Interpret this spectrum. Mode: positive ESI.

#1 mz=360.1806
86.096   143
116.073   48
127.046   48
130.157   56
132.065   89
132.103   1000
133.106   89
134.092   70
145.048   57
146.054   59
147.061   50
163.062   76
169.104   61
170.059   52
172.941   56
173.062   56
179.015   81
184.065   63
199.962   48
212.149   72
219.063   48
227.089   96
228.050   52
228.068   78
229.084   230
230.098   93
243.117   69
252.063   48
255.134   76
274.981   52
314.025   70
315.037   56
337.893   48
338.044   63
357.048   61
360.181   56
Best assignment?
Tentative composition C20H26NO5+. Retention 0.5 min.
Candidates for C20H25NO5 [M+H]+, with the chance of each: CCCCC(NCc1c(O)ccc2c3c(c(=O)oc12)CCCC3)C(=O)O, p=29% | CC(C)CC(NCc1c(O)ccc2c3c(c(=O)oc12)CCCC3)C(=O)O, p=23% | CCC(C)C(NCc1c(O)ccc2c3c(c(=O)oc12)CCCC3)C(=O)O, p=8% | something else, p=40%
Peaks: 86.096: C5H12N+ | 132.065: C5H10NO3+ | 132.103: C6H14NO2+ | 170.059: C11H8NO+ | 230.098: C17H12N+ | 243.117: C19H15+ | 360.181: C20H26NO5+ precursor

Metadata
Species: Citrus sinensis
MS platform: maXis 4G
Preparation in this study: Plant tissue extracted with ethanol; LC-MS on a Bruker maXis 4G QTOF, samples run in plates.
Genotype: rootstock: Swingle
Material: Leaf
Hlb disease rating: 3
Strain: Valencia
Dataset: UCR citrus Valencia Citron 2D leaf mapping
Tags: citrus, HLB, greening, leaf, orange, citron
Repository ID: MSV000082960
